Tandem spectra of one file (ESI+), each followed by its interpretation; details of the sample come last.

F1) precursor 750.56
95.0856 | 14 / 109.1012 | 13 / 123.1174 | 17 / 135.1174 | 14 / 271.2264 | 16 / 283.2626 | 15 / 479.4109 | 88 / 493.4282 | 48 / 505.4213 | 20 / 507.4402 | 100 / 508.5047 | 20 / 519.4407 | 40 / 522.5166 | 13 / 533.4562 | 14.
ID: Low-mass fragments fit 109.1012 C8H13+, 95.0856 C7H11+. Formula: undetermined. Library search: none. Eluted at 25.8 min.

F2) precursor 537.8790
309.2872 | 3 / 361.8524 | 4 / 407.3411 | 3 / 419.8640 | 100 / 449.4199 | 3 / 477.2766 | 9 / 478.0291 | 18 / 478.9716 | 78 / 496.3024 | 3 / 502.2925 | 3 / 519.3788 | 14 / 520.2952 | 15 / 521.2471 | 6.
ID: Reads as inorganic or metal-containing ion. This scan alone may not settle the call. Eluted at 25.9 min.

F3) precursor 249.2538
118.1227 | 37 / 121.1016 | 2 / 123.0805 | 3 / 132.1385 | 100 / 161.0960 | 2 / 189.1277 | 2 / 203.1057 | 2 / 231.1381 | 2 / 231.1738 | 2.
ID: Low-mass fragments fit 132.1385 C7H18NO+, 118.1227 C6H16NO+. Formula: undetermined. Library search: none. Eluted at 26.0 min.

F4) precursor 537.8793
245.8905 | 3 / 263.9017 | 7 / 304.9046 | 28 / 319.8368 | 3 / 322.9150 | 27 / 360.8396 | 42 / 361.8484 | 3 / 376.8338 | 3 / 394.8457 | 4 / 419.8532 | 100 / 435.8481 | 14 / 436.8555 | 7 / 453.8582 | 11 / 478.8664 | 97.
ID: Reads as inorganic or metal-containing ion. Eluted at 26.0 min.

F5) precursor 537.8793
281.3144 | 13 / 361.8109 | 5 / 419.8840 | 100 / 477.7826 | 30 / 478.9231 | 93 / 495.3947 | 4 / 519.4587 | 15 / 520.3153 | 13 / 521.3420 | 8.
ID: Reads as inorganic or metal-containing ion. Eluted at 26.0 min.

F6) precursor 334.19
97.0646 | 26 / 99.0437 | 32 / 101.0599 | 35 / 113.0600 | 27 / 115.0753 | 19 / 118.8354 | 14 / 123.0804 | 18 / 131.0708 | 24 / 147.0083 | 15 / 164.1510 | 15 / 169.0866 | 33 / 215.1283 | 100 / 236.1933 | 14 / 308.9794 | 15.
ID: Low-mass fragments fit 123.0804 C8H11O+, 115.0753 C6H11O2+, 113.0600 C6H9O2+, 101.0599 C5H9O2+, 99.0437 C5H7O2+, 97.0646 C6H9O+. Formula: undetermined. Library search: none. Eluted at 26.1 min.

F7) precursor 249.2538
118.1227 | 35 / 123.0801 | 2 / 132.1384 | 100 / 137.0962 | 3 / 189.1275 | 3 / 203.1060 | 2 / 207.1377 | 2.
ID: Low-mass fragments fit 132.1384 C7H18NO+, 118.1227 C6H16NO+. Formula: undetermined. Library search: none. Eluted at 26.2 min.

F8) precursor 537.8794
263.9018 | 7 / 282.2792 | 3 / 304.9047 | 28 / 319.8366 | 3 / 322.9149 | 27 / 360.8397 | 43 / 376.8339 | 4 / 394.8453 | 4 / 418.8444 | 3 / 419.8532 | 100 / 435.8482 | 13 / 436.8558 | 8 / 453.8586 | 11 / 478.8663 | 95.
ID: Reads as inorganic or metal-containing ion. Eluted at 26.2 min.

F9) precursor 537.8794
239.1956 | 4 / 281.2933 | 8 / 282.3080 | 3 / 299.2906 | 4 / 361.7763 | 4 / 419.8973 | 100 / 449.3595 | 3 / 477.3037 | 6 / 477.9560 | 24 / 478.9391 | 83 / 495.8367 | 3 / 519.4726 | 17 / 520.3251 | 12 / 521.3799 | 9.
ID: Reads as inorganic or metal-containing ion. This scan alone may not settle the call. Eluted at 26.2 min.

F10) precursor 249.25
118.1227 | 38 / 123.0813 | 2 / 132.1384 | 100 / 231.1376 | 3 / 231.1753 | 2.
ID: Formula: undetermined. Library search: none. Eluted at 26.4 min.

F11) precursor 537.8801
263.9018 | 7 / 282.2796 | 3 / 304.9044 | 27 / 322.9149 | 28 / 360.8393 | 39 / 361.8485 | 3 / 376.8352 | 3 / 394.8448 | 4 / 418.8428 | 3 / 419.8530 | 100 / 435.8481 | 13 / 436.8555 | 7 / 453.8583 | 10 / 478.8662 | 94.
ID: Reads as inorganic or metal-containing ion. Eluted at 26.4 min.

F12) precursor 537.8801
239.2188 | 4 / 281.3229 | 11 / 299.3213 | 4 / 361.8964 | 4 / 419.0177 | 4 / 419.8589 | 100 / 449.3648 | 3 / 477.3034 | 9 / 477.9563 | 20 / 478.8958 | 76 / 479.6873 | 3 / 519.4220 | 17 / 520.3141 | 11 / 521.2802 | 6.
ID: Reads as inorganic or metal-containing ion. This scan alone may not settle the call. Eluted at 26.4 min.

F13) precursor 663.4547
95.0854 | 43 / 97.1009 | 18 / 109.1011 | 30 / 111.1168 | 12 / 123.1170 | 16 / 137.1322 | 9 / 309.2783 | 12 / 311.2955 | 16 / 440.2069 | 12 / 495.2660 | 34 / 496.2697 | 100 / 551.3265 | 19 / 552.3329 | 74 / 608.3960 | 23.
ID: Low-mass fragments fit 137.1322 C10H17+, 123.1170 C9H15+, 111.1168 C8H15+, 109.1011 C8H13+, 97.1009 C7H13+, 95.0854 C7H11+. Formula: undetermined. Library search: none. Eluted at 26.4 min.

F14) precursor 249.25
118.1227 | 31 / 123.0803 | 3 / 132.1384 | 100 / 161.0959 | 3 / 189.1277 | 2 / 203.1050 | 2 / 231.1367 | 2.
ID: Formula: undetermined. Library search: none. Eluted at 26.6 min.

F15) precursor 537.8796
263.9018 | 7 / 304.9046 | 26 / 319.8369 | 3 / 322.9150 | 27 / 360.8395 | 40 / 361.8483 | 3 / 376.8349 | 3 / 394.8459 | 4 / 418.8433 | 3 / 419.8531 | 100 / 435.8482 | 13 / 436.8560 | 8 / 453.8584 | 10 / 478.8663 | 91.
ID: Reads as inorganic or metal-containing ion. Eluted at 26.6 min.

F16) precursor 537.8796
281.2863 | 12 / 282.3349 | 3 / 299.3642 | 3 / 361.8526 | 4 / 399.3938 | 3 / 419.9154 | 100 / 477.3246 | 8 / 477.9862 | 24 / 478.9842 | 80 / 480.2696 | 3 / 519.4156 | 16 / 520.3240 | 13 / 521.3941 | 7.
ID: Reads as inorganic or metal-containing ion. This scan alone may not settle the call. Eluted at 26.6 min.

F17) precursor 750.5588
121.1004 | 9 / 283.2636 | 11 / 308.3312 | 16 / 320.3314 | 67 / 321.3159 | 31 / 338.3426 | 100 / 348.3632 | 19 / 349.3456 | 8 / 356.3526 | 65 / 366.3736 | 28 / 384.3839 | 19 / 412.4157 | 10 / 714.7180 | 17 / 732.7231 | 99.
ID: Formula: undetermined. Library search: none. Eluted at 26.6 min.

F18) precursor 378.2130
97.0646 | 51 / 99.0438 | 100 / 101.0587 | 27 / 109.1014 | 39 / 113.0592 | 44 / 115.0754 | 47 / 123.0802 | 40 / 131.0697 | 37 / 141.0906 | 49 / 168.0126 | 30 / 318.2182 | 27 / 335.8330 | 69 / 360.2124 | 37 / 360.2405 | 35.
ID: Low-mass fragments fit 141.0906 C8H13O2+, 123.0802 C8H11O+, 115.0754 C6H11O2+, 109.1014 C8H13+, 99.0438 C5H7O2+, 97.0646 C6H9O+. Formula: undetermined. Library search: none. Eluted at 26.7 min.

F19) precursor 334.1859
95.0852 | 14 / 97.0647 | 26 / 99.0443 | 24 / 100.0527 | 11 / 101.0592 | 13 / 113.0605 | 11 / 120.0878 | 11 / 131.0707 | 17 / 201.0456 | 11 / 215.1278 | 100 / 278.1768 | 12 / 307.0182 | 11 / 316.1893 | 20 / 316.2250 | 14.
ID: Low-mass fragments fit 131.0707 C6H11O3+, 99.0443 C5H7O2+, 97.0647 C6H9O+, 95.0852 C7H11+. Formula: undetermined. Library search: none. Eluted at 26.7 min.

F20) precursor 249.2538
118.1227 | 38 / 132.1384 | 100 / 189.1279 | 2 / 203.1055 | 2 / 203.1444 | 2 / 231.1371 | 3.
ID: Low-mass fragments fit 132.1384 C7H18NO+, 118.1227 C6H16NO+. Formula: undetermined. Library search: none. Eluted at 26.7 min.

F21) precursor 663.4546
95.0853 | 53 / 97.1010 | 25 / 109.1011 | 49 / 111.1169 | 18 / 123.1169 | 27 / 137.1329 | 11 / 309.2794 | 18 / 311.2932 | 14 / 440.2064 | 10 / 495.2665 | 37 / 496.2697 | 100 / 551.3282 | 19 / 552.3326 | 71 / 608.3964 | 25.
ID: Low-mass fragments fit 137.1329 C10H17+, 123.1169 C9H15+, 111.1169 C8H15+, 109.1011 C8H13+, 97.1010 C7H13+, 95.0853 C7H11+. Formula: undetermined. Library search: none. Eluted at 26.7 min.

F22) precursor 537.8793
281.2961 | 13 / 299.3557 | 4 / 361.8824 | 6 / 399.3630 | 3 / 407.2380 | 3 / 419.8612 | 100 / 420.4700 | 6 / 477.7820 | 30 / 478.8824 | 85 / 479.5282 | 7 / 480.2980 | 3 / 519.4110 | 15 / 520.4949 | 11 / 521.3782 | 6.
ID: Reads as inorganic or metal-containing ion. This scan alone may not settle the call. Eluted at 26.8 min.

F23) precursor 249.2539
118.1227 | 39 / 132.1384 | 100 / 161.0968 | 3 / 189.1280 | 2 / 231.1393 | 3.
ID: Low-mass fragments fit 132.1384 C7H18NO+, 118.1227 C6H16NO+. Formula: undetermined. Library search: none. Eluted at 26.9 min.

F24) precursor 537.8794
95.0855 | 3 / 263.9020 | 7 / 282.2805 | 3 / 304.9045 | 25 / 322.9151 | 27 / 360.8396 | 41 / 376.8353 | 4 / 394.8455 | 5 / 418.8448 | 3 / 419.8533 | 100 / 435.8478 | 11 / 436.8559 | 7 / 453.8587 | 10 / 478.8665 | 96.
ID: Reads as inorganic or metal-containing ion. Eluted at 27.0 min.

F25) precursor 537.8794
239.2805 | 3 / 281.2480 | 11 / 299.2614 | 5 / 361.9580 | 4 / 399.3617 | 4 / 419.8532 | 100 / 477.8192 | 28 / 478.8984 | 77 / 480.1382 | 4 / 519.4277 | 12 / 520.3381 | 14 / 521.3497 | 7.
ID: Reads as inorganic or metal-containing ion. This scan alone may not settle the call. Eluted at 27.0 min.

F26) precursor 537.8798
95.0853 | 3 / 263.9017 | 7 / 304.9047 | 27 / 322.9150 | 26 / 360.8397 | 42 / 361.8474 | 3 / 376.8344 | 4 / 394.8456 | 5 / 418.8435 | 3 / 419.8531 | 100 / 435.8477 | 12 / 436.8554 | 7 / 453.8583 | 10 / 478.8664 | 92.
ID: Reads as inorganic or metal-containing ion. Eluted at 27.1 min.

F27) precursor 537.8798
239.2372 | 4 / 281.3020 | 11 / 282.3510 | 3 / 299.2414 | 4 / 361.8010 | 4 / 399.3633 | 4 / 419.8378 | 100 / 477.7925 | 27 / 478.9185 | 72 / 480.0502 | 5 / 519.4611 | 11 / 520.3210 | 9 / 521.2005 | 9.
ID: Reads as inorganic or metal-containing ion. Eluted at 27.2 min.

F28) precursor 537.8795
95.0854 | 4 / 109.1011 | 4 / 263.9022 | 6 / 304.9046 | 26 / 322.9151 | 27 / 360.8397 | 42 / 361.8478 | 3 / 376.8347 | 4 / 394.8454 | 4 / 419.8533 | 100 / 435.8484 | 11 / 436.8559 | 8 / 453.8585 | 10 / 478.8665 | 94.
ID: Reads as inorganic or metal-containing ion. Eluted at 27.3 min.

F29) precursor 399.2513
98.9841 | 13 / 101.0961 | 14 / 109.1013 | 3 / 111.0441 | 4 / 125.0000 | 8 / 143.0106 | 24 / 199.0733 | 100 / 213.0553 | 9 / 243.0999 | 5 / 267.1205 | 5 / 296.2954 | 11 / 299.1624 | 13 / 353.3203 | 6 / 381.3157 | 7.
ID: Low-mass fragments fit 101.0961 C6H13O+. Formula: undetermined. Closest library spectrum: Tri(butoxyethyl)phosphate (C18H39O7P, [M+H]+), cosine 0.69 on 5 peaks; too weak to name it. Eluted at 27.4 min.

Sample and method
Mass spectrometer: LTQ Velos ETD
Study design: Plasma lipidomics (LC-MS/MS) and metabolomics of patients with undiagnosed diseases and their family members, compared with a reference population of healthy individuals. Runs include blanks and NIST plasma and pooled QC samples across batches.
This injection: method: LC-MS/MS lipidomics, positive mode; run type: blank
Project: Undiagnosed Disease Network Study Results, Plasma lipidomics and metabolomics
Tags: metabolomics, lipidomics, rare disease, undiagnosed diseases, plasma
